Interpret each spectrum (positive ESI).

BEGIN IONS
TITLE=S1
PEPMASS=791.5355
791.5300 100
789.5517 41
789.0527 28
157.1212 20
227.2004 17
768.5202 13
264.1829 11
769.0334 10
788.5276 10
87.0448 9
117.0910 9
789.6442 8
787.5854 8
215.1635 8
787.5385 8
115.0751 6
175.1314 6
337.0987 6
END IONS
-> Low-mass fragments fit 117.0910 C6H13O2+, 87.0448 C4H7O2+. Eluted at 565 s.

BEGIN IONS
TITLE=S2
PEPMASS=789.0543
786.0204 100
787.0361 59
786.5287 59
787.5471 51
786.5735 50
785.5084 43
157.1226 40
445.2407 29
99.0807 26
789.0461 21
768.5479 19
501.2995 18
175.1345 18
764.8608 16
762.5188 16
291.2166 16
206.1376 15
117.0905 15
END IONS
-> Low-mass fragments fit 157.1226 C9H17O2+, 99.0807 C6H11O+. Eluted at 565 s.

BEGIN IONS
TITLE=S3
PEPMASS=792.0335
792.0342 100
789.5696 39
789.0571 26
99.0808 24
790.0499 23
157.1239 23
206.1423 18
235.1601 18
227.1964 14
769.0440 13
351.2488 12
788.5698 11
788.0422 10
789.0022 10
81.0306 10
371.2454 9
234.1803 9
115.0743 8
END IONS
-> Low-mass fragments fit 99.0808 C6H11O+. Eluted at 566 s.

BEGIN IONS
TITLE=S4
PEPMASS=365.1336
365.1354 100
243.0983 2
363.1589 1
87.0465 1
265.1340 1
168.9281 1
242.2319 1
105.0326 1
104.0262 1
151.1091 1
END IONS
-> Best ion formula, uncertain: C20H22NaO5+. A better scan would help confirm this. Eluted at 568 s.

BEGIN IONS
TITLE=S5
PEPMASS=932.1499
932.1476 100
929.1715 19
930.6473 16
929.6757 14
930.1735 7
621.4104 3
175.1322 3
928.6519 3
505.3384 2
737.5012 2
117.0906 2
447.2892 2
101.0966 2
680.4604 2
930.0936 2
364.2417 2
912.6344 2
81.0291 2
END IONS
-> Low-mass fragments fit 101.0966 C6H13O+. Eluted at 570 s.

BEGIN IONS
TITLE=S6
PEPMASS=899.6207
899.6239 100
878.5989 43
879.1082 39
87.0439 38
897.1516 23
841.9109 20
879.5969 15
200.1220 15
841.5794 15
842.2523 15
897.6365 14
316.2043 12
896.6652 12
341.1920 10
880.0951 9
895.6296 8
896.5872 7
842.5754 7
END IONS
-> Low-mass fragments fit 87.0439 C4H7O2+. Eluted at 570 s.

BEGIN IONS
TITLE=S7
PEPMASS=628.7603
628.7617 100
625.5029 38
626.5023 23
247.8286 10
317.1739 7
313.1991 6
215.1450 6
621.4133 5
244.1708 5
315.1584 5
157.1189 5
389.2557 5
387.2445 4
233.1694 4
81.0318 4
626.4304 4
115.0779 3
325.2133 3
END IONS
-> Reads as inorganic or metal-containing ion. Confidence 0.80. Eluted at 570 s.

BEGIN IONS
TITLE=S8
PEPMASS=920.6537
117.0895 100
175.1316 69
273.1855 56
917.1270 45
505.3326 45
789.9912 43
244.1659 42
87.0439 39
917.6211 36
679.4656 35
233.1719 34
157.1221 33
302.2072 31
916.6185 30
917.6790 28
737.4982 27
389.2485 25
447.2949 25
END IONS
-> Low-mass fragments fit 87.0439 C4H7O2+. Eluted at 571 s.

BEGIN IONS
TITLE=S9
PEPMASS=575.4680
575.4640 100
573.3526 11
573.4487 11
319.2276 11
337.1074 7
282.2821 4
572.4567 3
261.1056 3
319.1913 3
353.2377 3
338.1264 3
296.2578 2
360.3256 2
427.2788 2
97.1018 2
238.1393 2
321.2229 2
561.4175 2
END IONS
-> Best ion formula, uncertain: C36H63O5+. Eluted at 571 s.

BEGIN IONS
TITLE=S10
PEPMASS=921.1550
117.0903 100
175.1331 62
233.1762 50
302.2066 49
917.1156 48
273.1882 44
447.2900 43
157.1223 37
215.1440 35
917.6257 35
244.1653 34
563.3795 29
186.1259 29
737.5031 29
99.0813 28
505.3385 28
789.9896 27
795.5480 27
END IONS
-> Low-mass fragments fit 157.1223 C9H17O2+, 99.0813 C6H11O+. Eluted at 572 s.

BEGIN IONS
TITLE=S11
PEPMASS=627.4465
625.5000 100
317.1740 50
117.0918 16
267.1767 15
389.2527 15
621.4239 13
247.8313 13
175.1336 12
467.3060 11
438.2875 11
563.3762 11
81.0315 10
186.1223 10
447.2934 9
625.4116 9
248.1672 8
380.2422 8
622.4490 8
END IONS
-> Low-mass fragments fit 117.0918 C6H13O2+. Eluted at 572 s.

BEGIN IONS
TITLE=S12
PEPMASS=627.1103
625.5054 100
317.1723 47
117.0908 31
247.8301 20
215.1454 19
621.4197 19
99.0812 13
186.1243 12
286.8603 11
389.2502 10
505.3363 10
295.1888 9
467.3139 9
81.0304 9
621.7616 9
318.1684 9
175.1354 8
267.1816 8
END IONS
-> Low-mass fragments fit 99.0812 C6H11O+. Eluted at 574 s.

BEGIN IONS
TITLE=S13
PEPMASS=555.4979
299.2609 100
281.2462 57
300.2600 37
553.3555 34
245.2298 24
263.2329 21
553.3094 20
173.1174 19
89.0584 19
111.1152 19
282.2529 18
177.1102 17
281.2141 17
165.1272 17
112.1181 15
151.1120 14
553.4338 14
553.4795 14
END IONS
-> Best ion formula, uncertain: C34H67O5+. Eluted at 574 s.

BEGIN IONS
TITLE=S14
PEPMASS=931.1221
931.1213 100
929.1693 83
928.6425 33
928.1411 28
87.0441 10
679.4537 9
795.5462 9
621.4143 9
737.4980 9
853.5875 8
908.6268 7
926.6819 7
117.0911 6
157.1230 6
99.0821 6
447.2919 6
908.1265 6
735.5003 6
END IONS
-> Low-mass fragments fit 117.0911 C6H13O2+, 87.0441 C4H7O2+. Eluted at 577 s.

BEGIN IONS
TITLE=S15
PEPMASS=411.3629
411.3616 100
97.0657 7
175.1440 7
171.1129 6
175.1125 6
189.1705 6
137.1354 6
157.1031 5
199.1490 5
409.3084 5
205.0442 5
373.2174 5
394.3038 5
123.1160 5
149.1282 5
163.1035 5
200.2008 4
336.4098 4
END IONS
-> Best ion formula, uncertain: C29H47O+. A better scan would help confirm this. Eluted at 577 s.

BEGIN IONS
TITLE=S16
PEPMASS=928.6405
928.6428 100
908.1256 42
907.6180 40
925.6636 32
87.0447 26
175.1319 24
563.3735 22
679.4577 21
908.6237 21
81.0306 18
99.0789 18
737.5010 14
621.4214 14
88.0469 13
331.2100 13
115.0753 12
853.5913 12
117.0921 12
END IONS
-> Low-mass fragments fit 115.0753 C6H11O2+, 87.0447 C4H7O2+. Eluted at 578 s.

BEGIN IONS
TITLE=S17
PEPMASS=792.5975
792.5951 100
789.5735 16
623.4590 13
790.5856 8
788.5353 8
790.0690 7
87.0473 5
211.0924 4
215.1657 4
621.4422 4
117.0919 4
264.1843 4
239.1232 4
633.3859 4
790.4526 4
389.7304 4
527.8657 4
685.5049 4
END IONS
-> The ion is C44H83NNaO9+. This ion alone may not settle the call. Eluted at 578 s.

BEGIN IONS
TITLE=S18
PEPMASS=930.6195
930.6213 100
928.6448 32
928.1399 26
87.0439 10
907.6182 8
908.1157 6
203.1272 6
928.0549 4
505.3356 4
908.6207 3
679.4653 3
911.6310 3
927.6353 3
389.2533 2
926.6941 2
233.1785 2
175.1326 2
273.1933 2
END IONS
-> Low-mass fragments fit 87.0439 C4H7O2+. Eluted at 579 s.

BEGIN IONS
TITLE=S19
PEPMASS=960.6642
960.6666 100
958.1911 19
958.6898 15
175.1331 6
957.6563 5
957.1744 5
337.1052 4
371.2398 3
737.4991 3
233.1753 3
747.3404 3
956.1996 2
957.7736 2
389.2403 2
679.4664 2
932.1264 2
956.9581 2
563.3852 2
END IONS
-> Unknown. Eluted at 581 s.

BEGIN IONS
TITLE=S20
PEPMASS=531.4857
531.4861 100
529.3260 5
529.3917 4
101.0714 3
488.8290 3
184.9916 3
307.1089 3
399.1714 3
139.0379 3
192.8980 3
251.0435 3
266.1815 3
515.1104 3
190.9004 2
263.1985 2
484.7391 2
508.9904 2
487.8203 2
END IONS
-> The ion is C32H64N2NaO2+. This ion alone may not settle the call. Eluted at 581 s.

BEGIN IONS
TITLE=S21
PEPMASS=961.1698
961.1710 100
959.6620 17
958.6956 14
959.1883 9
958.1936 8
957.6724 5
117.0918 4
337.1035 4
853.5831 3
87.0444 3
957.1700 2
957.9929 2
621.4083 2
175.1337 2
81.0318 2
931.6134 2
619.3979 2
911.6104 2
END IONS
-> Low-mass fragments fit 87.0444 C4H7O2+. Eluted at 582 s.

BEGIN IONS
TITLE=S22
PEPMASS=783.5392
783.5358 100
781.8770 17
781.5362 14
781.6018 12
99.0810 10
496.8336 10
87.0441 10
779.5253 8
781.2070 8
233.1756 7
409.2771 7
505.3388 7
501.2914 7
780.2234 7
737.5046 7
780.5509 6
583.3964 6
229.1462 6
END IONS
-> Low-mass fragments fit 99.0810 C6H11O+, 87.0441 C4H7O2+. Eluted at 584 s.

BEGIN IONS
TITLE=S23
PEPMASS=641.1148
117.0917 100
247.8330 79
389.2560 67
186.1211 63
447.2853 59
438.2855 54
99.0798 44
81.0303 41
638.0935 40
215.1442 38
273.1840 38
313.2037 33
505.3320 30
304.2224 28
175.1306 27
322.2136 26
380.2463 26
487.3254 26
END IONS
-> Best ion formula, uncertain: C30H25O16+. A better scan would help confirm this. Much of the strong signal is not assigned to this ion. Eluted at 585 s.

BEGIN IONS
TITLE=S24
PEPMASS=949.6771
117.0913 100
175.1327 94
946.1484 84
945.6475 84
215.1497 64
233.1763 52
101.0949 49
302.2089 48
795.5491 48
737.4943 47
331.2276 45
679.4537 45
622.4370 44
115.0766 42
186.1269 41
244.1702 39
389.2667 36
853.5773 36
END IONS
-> Low-mass fragments fit 117.0913 C6H13O2+. Eluted at 585 s.

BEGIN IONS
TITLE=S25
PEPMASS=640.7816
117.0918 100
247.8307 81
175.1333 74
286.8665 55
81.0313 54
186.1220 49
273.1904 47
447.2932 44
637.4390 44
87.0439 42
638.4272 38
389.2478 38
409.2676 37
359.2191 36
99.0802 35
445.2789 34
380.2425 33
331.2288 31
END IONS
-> Low-mass fragments fit 117.0918 C6H13O2+, 87.0439 C4H7O2+. Eluted at 586 s.

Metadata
Organism or sample type: Homo sapiens
Acquired on: maXis
Study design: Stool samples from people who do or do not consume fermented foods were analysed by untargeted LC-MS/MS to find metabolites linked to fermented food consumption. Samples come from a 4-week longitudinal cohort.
Material: feces
Dataset: Danone fermentation study
